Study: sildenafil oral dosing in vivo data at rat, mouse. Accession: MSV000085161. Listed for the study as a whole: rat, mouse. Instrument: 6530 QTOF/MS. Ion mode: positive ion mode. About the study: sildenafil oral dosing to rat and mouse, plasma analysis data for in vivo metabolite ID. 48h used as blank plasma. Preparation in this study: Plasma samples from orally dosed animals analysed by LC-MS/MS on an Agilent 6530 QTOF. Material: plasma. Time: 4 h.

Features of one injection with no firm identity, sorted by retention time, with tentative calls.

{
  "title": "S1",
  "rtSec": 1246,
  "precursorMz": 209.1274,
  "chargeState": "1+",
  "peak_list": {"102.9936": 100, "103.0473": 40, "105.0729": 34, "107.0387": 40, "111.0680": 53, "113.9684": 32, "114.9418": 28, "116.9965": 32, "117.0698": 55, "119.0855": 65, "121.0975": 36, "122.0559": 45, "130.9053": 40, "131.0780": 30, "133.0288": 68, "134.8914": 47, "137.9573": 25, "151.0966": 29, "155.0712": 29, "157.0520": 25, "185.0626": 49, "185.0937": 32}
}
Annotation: By mass alone: 151.0966 C6H15O4+, 121.0975 C4H13N2O2+, 119.0855 C9H11+, 117.0698 C9H9+.

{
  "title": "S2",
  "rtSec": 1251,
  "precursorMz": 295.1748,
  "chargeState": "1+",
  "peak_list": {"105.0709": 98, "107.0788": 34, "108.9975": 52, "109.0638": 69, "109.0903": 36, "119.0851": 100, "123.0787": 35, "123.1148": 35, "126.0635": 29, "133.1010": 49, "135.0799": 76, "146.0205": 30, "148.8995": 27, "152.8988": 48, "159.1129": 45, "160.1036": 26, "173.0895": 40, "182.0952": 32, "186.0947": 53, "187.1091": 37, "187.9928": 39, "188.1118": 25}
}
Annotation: By mass alone: 159.1129 C7H15N2O2+.

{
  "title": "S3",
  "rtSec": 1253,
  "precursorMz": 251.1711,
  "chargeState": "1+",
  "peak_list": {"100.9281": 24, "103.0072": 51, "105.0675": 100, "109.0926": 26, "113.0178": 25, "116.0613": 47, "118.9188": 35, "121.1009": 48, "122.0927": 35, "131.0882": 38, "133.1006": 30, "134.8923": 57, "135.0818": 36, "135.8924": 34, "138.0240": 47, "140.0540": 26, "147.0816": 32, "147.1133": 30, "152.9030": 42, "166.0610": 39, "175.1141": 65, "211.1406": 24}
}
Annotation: By mass alone: 147.1133 C6H15N2O2+.

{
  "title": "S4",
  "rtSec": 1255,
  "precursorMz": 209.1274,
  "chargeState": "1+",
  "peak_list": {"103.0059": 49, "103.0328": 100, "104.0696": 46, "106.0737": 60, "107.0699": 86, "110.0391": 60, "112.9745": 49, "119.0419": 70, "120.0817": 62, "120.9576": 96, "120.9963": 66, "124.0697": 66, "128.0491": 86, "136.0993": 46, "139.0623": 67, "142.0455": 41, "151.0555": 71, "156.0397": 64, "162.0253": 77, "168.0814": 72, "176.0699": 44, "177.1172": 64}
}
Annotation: Unassigned.

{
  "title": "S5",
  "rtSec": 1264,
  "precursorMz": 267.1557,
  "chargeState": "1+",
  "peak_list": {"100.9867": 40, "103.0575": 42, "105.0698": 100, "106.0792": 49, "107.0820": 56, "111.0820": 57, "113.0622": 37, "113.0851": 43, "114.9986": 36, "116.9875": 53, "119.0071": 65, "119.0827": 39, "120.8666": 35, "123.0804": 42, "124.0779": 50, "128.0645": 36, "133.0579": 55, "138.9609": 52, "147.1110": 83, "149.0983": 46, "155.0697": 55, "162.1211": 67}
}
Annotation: By mass alone: 107.0820 C3H11N2O2+.

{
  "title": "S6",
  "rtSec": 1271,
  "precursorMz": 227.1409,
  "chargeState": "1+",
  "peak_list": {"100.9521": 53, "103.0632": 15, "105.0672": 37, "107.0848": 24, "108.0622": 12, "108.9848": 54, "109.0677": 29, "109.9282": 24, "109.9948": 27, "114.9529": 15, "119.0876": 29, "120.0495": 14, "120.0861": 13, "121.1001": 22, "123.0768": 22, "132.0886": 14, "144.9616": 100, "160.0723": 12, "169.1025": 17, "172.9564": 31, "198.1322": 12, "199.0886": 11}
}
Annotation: Not annotated.

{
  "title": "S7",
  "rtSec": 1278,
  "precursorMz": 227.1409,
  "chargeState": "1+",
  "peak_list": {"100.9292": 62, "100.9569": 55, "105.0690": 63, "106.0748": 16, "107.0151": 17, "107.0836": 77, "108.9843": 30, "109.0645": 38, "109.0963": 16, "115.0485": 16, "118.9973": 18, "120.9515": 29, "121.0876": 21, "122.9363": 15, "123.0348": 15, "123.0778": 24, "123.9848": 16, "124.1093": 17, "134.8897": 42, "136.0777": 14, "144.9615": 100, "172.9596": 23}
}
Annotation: Precursor loses C3H9NO2 to 136.0777. By mass alone: 109.0645 C7H9O+.

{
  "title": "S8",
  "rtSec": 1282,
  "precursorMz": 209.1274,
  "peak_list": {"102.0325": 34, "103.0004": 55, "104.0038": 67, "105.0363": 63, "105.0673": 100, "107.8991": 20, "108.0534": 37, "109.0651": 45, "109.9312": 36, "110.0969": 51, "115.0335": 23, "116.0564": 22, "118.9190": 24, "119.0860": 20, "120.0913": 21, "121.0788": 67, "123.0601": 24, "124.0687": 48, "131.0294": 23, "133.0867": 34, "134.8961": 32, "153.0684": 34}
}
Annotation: Possibly a dimer of the ion at 105.0673. By mass alone: 119.0860 C9H11+, 110.0969 C7H12N+, 109.0651 C7H9O+.

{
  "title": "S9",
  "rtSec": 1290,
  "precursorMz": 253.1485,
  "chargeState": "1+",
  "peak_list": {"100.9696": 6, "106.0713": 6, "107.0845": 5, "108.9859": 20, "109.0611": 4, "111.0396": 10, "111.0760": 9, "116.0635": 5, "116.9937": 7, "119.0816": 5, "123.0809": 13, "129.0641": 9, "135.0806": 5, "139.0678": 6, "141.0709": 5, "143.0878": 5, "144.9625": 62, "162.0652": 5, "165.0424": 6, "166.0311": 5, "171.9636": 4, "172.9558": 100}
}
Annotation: No confident match or formula.

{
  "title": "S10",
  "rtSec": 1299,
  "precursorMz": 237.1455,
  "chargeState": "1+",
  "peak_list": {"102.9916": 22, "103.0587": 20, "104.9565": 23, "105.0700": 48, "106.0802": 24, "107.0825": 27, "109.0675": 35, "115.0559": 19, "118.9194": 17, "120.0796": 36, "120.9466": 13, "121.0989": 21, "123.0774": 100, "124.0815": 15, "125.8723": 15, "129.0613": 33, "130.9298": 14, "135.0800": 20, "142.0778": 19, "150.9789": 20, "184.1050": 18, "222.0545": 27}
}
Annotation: No annotation.

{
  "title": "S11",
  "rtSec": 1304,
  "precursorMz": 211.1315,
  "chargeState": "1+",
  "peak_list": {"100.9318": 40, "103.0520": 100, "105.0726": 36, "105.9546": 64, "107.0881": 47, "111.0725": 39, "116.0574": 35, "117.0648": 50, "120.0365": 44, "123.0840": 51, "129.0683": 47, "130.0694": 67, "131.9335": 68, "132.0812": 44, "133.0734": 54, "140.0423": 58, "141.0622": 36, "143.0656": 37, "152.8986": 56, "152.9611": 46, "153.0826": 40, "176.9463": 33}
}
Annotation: No annotation.

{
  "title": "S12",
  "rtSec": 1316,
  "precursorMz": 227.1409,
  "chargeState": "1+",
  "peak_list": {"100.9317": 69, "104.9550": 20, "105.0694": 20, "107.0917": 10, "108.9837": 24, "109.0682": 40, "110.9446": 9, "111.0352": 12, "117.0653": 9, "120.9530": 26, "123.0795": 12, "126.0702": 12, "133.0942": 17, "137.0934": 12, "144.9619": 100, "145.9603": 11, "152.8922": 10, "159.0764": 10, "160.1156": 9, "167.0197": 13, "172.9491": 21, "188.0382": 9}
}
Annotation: By mass alone: 159.0764 C6H11N2O3+.

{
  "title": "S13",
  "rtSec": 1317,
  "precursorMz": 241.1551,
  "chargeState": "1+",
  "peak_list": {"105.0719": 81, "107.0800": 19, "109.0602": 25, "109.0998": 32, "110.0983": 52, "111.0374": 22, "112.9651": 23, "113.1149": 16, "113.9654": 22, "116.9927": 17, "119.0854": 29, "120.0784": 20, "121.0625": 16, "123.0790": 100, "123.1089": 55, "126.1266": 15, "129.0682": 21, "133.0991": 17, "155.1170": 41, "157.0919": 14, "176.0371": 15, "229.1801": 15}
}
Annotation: Best ion formula, uncertain: C12H21N2O3+. A better scan would help confirm this. Much of the strong signal is not assigned to this ion.

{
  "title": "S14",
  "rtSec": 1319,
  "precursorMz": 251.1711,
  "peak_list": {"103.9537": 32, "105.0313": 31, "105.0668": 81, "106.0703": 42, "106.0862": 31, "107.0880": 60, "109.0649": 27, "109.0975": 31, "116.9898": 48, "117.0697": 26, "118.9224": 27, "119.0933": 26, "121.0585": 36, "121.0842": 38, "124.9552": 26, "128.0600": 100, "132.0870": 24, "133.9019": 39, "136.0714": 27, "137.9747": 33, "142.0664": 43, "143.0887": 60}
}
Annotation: By mass alone: 106.0862 C4H12NO2+.

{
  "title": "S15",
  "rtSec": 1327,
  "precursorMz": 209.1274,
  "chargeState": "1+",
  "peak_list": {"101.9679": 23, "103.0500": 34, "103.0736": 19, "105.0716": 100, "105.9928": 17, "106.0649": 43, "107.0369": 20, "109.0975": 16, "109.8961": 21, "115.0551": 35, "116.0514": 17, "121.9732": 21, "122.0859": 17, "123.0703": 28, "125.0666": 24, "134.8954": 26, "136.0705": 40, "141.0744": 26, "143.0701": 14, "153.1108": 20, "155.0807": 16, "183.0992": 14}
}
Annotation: By mass alone: 106.0649 C7H8N+, 103.0500 C3H7N2O2+.
